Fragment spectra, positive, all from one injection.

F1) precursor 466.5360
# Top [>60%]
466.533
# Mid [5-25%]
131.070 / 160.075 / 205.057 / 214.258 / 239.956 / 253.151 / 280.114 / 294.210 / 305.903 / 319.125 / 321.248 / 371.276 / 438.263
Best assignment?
Best ion formula, uncertain: C32H68N+. A better scan would help confirm this. Much of the strong signal is not assigned to this ion. Retention 8.8 min.

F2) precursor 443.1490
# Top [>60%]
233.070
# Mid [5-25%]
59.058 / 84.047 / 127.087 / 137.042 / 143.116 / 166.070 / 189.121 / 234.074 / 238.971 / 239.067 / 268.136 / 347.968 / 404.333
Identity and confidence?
Formula: undetermined. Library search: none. Retention 2.6 min.

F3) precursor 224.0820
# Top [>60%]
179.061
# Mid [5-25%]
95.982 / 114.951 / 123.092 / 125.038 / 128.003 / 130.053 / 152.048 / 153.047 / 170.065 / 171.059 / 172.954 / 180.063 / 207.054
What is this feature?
[M+H]+ of C13H9N3O; best candidate, uncertain: phenazine-1-carboxamide, NC(=O)c1cccc2nc3ccccc3nc12. Class: Diazanaphthalenes. Confidence 0.52. Retention 4.3 min.
Possible structures for C13H9N3O [M+H]+ (probability): phenazine-1-carboxamide, NC(=O)c1cccc2nc3ccccc3nc12 (0.52) | not listed (0.48)
Annotated peaks: 130.053 C8H6N2+• | 152.048 C11H6N+ (C2H4N2O lost) | 179.061 C12H7N2+ (CH3NO lost) | 207.054 C13H7N2O+ (NH3 lost)

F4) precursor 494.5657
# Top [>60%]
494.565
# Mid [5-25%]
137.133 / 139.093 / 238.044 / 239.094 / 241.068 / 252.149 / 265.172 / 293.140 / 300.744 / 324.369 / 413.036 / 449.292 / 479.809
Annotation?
Best ion formula, uncertain: C34H72N+. A better scan would help confirm this. Much of the strong signal is not assigned to this ion. Retention 8.4 min.

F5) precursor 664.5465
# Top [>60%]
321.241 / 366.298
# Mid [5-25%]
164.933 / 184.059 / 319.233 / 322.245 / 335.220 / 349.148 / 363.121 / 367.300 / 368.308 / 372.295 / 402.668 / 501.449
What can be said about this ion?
Best ion formula, uncertain: C40H74NO6+. A better scan would help confirm this. Confidence 0.77. Retention 7.8 min.
Annotated peaks: 184.059 C8H10NO4+ | 321.241 C20H33O3+ | 335.220 C20H31O4+ | 366.298 C22H40NO3+ | 501.449 C30H61O5+

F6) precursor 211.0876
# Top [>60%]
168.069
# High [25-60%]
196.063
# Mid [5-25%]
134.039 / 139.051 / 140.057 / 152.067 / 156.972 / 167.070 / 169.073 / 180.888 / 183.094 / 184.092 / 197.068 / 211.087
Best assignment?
Likely formula C13H10N2O ([M+H]+, ion C13H11N2O+). A better scan would help confirm this. Confidence 0.90. Retention 1.6 min.
Possible structures (probability): Pyocyanin, C[n+]1c2ccccc2nc2c([O-])cccc21 as [M+H]+ (0.23) | 1-Methoxyphenazine, COc1cccc2nc3ccccc3nc12 as [M+H]+ (0.10) | C[n+]1c2ccccc2nc2cc(O)ccc21 as [M]+ (0.04) | not listed (0.63)
Annotated peaks: 168.069 C11H8N2+• | 196.063 C12H8N2O+• | 211.087 C13H11N2O+ precursor

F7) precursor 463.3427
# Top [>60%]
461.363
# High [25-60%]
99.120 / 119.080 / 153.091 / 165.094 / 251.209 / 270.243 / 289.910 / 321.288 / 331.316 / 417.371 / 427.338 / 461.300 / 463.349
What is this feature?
Small ions: 119.080 C4H11N2O2+. Formula: undetermined. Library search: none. Retention 9.6 min.

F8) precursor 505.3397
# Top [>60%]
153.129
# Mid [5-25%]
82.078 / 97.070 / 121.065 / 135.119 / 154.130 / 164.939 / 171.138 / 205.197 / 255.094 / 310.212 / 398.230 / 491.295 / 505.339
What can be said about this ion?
Best ion formula, uncertain: C26H49O9+. Much of the strong signal is not assigned to this ion. Retention 7.6 min.

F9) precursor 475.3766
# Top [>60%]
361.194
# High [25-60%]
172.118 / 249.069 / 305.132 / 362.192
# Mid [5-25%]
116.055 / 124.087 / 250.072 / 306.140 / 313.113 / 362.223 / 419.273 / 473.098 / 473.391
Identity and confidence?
Small ions: 172.118 C6H14N5O+. Formula: undetermined. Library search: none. Retention 10.0 min.

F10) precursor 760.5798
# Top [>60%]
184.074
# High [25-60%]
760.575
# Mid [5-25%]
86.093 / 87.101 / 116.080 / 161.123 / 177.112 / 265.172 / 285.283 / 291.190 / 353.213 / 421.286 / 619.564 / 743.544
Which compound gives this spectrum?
Best ion formula, uncertain: C42H83NO8P+. A better scan would help confirm this. Retention 8.4 min.

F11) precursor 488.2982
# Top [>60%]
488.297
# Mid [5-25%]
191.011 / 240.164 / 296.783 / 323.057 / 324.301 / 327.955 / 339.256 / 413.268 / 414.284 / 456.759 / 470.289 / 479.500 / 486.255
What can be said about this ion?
Best ion formula, uncertain: C26H43NNaO6+. Retention 5.0 min.

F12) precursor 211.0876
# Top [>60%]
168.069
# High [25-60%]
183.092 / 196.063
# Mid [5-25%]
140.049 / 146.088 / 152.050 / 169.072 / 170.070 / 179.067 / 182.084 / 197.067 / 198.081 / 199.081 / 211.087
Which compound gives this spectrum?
Likely formula C13H10N2O ([M+H]+, ion C13H11N2O+). A better scan would help confirm this. Confidence 0.86. Retention 3.6 min.
Possible structures (probability): Pyocyanin, C[n+]1c2ccccc2nc2c([O-])cccc21 as [M+H]+ (0.08) | 1-Methoxyphenazine, COc1cccc2nc3ccccc3nc12 as [M+H]+ (0.07) | C[n+]1c2ccccc2nc2cc(O)ccc21 as [M]+ (0.05) | not listed (0.80)
Annotated peaks: 140.049 C10H6N+ (C3H5NO lost) | 152.050 C11H6N+ (C2H5NO lost) | 168.069 C11H8N2+• | 183.092 C12H11N2+ (CO lost) | 196.063 C12H8N2O+• | 211.087 C13H11N2O+ precursor

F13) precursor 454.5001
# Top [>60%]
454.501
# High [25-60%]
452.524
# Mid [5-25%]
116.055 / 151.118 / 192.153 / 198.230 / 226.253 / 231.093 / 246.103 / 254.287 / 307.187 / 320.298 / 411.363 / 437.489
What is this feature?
Best ion formula, uncertain: C30H64NO+. A better scan would help confirm this. Much of the strong signal is not assigned to this ion. Retention 9.9 min.

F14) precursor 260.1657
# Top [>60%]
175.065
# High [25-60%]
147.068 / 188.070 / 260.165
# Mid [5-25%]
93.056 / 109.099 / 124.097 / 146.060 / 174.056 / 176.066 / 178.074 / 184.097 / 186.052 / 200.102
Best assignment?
Likely formula C16H21NO2 ([M+H]+, ion C16H22NO2+). Retention 9.6 min.

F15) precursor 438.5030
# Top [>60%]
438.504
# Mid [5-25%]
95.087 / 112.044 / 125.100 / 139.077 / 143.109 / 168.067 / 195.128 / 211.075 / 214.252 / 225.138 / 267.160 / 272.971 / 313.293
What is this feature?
Best ion formula, uncertain: C30H64N+. Much of the strong signal is not assigned to this ion. Retention 9.7 min.

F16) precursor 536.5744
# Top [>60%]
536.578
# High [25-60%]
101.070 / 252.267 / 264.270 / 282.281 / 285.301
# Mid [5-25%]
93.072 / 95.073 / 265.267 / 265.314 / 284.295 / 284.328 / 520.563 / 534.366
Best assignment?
Best ion formula, uncertain: C36H74NO+. A better scan would help confirm this. Much of the strong signal is not assigned to this ion. Retention 9.7 min.

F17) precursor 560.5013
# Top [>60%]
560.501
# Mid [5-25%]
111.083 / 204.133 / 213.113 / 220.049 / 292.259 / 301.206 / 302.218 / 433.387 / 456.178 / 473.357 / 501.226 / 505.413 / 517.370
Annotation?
Composition C34H67NNaO3+; not identified further. Another ion of the same compound would help confirm this. Retention 9.1 min.

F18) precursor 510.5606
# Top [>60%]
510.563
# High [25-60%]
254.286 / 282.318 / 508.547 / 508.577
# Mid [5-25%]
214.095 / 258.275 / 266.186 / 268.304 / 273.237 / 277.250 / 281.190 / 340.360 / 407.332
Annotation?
Best ion formula, uncertain: C34H72NO+. Much of the strong signal is not assigned to this ion. Retention 9.5 min.

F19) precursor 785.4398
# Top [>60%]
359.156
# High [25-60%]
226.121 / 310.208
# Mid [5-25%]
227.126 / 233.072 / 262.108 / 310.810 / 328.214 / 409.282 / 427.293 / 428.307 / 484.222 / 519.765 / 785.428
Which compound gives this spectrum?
Likely formula C35H60N8O12 ([M+H]+, ion C35H61N8O12+). A better scan would help confirm this. Confidence 0.89. Retention 3.4 min.
Annotated peaks: 310.208 C11H28N5O5+ | 484.222 C17H34N5O11+

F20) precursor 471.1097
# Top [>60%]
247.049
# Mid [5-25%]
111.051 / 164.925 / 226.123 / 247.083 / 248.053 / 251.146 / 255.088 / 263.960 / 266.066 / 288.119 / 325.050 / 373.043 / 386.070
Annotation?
Mass differences fit C6H10O4 to 325.050. Ranked ion formulas (unconfirmed): C16H27N2O10S2+ (90% of fragment height). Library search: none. Retention 4.8 min.

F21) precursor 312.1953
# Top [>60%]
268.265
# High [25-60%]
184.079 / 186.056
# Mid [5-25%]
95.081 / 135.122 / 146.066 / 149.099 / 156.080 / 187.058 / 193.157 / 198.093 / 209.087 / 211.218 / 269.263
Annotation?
Composition C20H26NO2+; not identified further. A better scan would help confirm this. Much of the strong signal is not assigned to this ion. Retention 6.4 min.

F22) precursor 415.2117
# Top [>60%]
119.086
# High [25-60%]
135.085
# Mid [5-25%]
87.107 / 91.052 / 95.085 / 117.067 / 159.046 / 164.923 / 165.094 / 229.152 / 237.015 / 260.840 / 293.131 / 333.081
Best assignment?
Best ion formula, uncertain: C24H31O6+. Much of the strong signal is not assigned to this ion. Retention 6.2 min.

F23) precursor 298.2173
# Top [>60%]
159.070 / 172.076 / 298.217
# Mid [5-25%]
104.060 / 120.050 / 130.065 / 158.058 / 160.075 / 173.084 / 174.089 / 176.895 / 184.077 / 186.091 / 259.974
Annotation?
Composition C20H28NO+; not identified further. A better scan would help confirm this. Confidence 0.97. Retention 6.6 min.
Annotated peaks: 130.065 C9H8N+ | 172.076 C11H10NO+ | 173.084 C11H11NO+• | 184.077 C12H10NO+ | 186.091 C12H12NO+ | 298.217 C20H28NO+ precursor

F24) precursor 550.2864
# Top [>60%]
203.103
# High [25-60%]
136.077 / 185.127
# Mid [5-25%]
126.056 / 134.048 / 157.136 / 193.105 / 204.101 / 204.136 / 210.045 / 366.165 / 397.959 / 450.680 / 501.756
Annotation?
Small ions: 126.056 C6H8NO2+. Formula: undetermined. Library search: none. Retention 3.1 min.

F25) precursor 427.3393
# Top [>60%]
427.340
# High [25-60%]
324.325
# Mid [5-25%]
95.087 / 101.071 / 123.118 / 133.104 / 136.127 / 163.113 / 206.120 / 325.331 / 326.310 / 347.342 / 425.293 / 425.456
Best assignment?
Small ions: 163.113 C11H15O+, 101.071 C4H9N2O+. Formula: undetermined. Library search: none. Retention 9.2 min.

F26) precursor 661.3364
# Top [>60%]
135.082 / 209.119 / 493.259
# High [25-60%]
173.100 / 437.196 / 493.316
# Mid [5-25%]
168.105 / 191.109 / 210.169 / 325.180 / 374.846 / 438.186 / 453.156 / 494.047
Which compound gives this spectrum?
Best ion formula, uncertain: C39H49O9+. Much of the strong signal is not assigned to this ion. Retention 6.2 min.

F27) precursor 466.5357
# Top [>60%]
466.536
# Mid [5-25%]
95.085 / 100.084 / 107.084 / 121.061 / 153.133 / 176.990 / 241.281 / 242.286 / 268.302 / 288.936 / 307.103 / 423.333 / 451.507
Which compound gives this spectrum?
Best ion formula, uncertain: C32H68N+. Retention 9.3 min.

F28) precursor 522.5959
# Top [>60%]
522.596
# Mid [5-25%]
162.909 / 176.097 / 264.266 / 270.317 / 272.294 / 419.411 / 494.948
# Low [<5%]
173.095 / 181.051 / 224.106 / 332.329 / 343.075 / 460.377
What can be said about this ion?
Best ion formula, uncertain: C36H76N+. Retention 9.5 min.

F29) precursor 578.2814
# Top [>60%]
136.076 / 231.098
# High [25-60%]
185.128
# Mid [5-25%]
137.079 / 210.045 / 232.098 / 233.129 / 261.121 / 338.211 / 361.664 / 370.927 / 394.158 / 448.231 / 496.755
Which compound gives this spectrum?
Best ion formula, uncertain: C27H40N5O9+. Confidence 0.60. Retention 3.1 min.
Annotated peaks: 136.076 C8H10NO+ | 185.128 C9H17N2O2+ | 231.098 C9H15N2O5+ | 232.098 C13H14NO3+ | 233.129 C13H17N2O2+ | 338.211 C22H28NO2+

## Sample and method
Species: Pseudomonas aeruginosa
MS platform: maXis
Treatment: no bicarbonate (control)
Strain: PAO1
Data set: Bicarbonate and Pseudomonas 3D
